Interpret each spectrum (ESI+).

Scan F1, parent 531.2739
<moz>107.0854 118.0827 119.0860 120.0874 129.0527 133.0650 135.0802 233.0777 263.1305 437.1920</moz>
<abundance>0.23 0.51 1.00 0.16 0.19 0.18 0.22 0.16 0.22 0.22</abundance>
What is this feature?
Low-mass fragments fit 119.0860 C9H11+, 107.0854 C8H11+. RT = 6.2 min

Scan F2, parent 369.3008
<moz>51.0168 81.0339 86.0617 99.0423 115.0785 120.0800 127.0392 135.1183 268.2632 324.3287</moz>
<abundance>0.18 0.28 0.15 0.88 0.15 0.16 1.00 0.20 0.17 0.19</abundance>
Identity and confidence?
Low-mass fragments fit 127.0392 C6H7O3+, 120.0800 C8H10N+, 81.0339 C5H5O+. Often a marker: 120.0800 (phenylalanine immonium); isomers are possible. RT = 10.0 min

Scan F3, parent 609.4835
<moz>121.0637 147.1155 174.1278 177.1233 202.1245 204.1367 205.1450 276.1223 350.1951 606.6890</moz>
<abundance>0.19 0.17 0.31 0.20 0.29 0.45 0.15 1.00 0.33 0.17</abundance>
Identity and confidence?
Low-mass fragments fit 174.1278 C12H16N+. RT = 10.7 min

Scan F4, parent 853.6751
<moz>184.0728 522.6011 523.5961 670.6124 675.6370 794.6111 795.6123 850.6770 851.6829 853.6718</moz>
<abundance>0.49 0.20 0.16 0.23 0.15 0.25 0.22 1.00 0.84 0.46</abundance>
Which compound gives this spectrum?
Ion formula probably C47H95N2NaO7P+. This ion alone may not settle the call. RT = 11.2 min

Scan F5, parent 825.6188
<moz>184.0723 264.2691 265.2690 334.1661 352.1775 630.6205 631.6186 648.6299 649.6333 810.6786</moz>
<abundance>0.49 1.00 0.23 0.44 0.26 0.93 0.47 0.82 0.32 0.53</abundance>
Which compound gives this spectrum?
Unassigned. RT = 11.4 min

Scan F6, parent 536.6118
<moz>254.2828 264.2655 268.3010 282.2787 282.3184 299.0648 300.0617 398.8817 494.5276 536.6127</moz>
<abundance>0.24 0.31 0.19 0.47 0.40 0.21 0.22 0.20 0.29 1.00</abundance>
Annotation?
Ion formula probably C37H78N+. A better scan would help confirm this. Some main peaks are unassigned, so the spectrum may be mixed. RT = 11.8 min

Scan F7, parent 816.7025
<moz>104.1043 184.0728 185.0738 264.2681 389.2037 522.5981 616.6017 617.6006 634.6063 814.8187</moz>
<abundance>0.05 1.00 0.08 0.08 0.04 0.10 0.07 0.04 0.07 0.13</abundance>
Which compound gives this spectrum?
A weak lead: SM 42:1;O2, C47H95N2O6P, [M+H]+. The selected precursor is its M+1 isotope peak. RT = 11.9 min

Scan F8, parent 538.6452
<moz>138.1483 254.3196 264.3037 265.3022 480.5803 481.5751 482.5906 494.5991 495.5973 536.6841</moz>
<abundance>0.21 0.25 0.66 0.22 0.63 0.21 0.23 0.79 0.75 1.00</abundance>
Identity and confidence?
Unknown. RT = 12.4 min

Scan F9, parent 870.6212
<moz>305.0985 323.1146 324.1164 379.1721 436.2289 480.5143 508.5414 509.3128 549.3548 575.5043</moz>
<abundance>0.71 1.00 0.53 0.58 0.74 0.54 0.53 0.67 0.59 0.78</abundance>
<annotation>"C9H22O9P+" "" "" "" "" "C32H66NO+" "C34H70NO+" "" "C28H54O8P+" "C37H67O4+"</annotation>
Best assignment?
Ion formula probably C48H89NO10P+. RT = 12.6 min

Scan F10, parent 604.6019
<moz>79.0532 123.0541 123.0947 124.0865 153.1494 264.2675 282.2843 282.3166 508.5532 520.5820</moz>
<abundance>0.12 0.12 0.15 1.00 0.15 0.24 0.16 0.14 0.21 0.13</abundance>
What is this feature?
Ion formula probably C40H78NO2+. Some main peaks are unassigned, so the spectrum may be mixed. RT = 12.6 min

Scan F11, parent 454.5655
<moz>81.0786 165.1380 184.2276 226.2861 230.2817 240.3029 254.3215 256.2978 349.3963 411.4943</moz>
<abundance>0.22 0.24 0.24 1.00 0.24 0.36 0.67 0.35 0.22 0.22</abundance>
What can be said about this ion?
Low-mass fragments fit 165.1380 C10H17N2+. RT = 12.8 min

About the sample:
Organism listed for the study: Pseudomonas aeruginosa group
MS platform: maXis
Sample: setting: pH 8; material: sputum culture in artificial CF medium
Project: WinCF pH Experiments
MassIVE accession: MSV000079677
